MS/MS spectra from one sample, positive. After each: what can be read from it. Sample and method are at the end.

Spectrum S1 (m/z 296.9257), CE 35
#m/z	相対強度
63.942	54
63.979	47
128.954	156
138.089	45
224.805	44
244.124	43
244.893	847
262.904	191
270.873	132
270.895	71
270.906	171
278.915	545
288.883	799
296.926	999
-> Likely inorganic or metal-containing ion. Elutes at 1121 s.

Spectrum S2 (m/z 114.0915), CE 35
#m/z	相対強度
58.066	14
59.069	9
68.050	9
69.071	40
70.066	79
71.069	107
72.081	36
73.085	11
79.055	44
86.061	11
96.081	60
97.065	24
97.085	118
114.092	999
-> Ion C6H12NO+, likely [M+H]+ of C6H11NO; structure open. Elutes at 1095 s.
Chance of each structure: Caprolactam, OC1=NCCCCC1 as [M+H]+: 0.11; 3-iminohexan-2-one, CCCC(=N)C(C)=O as [M+H]+: 0.11; Aminocaproic acid, NCCCCCC(=O)O as [M+H-H2O]+: 0.09; Leucine, CC(C)CC(N)C(=O)O as [M+H-H2O]+: 0.03; something else: 0.66
Peaks: m/z 58.066 C3H8N+; m/z 68.050 C4H6N+; m/z 69.071 C5H9+; m/z 70.066 C4H8N+; m/z 72.081 C4H10N+; m/z 79.055 C6H7+; m/z 86.061 C4H8NO+; m/z 96.081 C6H10N+; m/z 97.065 C6H9O+; m/z 114.092 C6H12NO+ (precursor)

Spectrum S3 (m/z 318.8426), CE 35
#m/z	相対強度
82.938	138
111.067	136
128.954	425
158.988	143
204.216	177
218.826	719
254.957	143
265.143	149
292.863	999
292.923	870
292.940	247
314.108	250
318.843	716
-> Likely inorganic or metal-containing ion. Elutes at 1112 s.

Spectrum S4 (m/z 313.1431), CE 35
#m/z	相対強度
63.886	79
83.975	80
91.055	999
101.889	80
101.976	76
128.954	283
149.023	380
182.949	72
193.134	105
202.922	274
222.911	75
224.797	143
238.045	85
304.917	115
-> Tentatively Benzyl butyl phthalate, CCCCOC(=O)c1ccccc1C(=O)OCc1ccccc1 or a related isomer (C19H20O4, [M+H]+). Elutes at 1095 s.
Chance of each structure for C19H20O4 [M+H]+: Benzyl butyl phthalate, CCCCOC(=O)c1ccccc1C(=O)OCc1ccccc1: 0.39; something else: 0.61
Peaks: m/z 91.055 C7H7+; m/z 149.023 C8H5O3+

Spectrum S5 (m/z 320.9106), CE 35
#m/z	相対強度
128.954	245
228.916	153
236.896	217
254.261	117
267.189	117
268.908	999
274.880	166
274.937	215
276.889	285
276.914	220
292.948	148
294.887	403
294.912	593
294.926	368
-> Likely inorganic or metal-containing ion. Elutes at 1093 s.

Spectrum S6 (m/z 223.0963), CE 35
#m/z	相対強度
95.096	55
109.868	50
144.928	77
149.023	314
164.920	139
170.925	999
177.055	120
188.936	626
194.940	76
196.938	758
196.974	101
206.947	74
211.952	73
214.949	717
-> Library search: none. Formula: undetermined. Small ions: 149.023 C8H5O3+. The spectrum may be mixed. Elutes at 1101 s.

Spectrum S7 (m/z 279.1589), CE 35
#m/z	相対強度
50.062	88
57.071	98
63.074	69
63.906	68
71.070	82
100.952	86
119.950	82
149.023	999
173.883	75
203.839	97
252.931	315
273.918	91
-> Ion C16H23O4+, likely [M+H]+ of C16H22O4; structure open. Elutes at 1092 s.
Chance of each structure for C16H22O4 [M+H]+: Dibutyl phthalate, CCCCOC(=O)c1ccccc1C(=O)OCCCC: 0.29; Octyl hydrogen phthalate, CCCCCCCCOC(=O)c1ccccc1C(=O)O: 0.12; Diisobutyl phthalate, CC(C)COC(=O)c1ccccc1C(=O)OCC(C)C: 0.09; 2-Methyl butyl propyl phthalate, CCCOC(=O)c1ccccc1C(=O)OCC(C)CC: 0.05; something else: 0.45
Peaks: m/z 57.071 C4H9+; m/z 149.023 C8H5O3+

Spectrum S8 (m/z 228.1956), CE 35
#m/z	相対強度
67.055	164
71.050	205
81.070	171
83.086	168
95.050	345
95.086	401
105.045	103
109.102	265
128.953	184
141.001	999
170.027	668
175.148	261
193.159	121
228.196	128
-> Composition C13H26NO2+; not identified further. The spectrum may be mixed. Elutes at 1104 s.
Peaks: m/z 67.055 C5H7+; m/z 71.050 C4H7O+; m/z 81.070 C6H9+; m/z 83.086 C6H11+; m/z 95.050 C6H7O+; m/z 95.086 C7H11+; m/z 109.102 C8H13+; m/z 175.148 C13H19+; m/z 193.159 C13H21O+; m/z 228.196 C13H26NO2+ (precursor)

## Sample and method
Instrument: Q Exactive
Study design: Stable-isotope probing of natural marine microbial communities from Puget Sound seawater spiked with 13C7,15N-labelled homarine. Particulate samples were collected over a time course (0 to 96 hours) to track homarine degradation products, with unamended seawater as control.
Treatment: 13C7,15N-labelled homarine
Method: HILIC positive mode DDA
Latitude and longitude as deposited: 48.15 N, 123.01 W
Dose: 90 nM
Time: 24 hours
Setting: Puget Sound seawater, 8 m depth, summer
Material: marine particulate matter on filter
Data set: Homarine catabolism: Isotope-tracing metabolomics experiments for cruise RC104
